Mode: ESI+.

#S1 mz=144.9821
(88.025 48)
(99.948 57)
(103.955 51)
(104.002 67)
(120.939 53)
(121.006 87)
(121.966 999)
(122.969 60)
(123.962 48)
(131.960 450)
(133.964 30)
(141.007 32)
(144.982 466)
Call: Reads as inorganic or metal-containing ion. Estimated probability 0.80. tR 249 s.

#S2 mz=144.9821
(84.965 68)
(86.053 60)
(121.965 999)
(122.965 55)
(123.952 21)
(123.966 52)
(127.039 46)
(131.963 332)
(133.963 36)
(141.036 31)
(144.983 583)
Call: Reads as inorganic or metal-containing ion. Estimated probability 0.80. tR 250 s.

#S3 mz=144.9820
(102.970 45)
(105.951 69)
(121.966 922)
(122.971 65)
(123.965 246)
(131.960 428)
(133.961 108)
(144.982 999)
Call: Reads as inorganic or metal-containing ion. Estimated probability 0.80. tR 250 s.

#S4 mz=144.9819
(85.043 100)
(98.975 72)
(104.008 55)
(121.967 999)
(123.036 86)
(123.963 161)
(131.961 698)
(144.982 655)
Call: Reads as inorganic or metal-containing ion. Estimated probability 0.80. tR 250 s.

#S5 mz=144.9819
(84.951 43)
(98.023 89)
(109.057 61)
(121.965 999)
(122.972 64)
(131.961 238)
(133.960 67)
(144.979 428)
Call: Reads as inorganic or metal-containing ion. Estimated probability 0.80. tR 251 s.

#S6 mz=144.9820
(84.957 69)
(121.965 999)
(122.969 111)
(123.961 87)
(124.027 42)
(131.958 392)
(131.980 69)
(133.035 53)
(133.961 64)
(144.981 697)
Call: Reads as inorganic or metal-containing ion. Estimated probability 0.80. tR 252 s.

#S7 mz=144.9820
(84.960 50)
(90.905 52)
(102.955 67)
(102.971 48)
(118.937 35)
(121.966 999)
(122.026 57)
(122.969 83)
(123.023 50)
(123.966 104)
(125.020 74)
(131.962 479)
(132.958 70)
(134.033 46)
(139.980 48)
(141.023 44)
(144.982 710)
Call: Reads as inorganic or metal-containing ion. Estimated probability 0.80. tR 252 s.

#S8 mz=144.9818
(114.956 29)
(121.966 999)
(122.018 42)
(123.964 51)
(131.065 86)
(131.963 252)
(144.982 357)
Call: Reads as inorganic or metal-containing ion. Estimated probability 0.80. tR 253 s.

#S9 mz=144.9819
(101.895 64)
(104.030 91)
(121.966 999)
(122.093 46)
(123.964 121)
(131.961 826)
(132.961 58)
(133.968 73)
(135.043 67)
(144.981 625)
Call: Reads as inorganic or metal-containing ion. Estimated probability 0.80. tR 254 s.

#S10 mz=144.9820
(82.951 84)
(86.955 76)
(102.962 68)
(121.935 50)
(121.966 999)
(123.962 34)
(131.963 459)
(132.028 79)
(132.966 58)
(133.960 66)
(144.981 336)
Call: Reads as inorganic or metal-containing ion. Estimated probability 0.80. tR 255 s.

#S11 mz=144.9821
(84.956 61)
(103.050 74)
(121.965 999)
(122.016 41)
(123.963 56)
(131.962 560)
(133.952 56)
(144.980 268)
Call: Reads as inorganic or metal-containing ion. Estimated probability 0.80. tR 257 s.

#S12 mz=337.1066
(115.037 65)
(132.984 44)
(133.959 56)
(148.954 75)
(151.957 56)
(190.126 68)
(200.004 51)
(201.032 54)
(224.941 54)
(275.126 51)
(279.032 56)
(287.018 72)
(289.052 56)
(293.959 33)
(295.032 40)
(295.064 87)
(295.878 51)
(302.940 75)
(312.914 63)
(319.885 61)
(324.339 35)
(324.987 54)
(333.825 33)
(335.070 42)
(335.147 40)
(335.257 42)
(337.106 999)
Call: Tentative composition C20H17O5+. tR 257 s.

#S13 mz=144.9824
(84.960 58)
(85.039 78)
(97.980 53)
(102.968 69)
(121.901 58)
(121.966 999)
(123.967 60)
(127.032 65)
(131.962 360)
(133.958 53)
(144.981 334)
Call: Tentative composition C5H2N2NaS+. A better scan would help confirm this. Much of the strong signal is not assigned to this ion. tR 257 s.

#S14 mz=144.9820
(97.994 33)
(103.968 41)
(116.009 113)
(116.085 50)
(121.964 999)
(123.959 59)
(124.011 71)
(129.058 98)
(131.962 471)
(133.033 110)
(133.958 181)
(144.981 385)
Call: Reads as inorganic or metal-containing ion. Estimated probability 0.80. tR 258 s.

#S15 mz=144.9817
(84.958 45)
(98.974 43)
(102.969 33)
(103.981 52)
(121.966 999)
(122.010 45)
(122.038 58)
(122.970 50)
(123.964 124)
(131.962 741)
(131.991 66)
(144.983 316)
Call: Reads as inorganic or metal-containing ion. Estimated probability 0.80. tR 259 s.

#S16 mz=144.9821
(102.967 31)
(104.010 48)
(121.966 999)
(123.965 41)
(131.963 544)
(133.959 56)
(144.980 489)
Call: Reads as inorganic or metal-containing ion. Estimated probability 0.80. tR 260 s.

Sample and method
Organism or sample type: Citrus sinensis
Instrument: maXis 4G
Strain: Valencia orange
Material: leaf
Extract: ethanol
Data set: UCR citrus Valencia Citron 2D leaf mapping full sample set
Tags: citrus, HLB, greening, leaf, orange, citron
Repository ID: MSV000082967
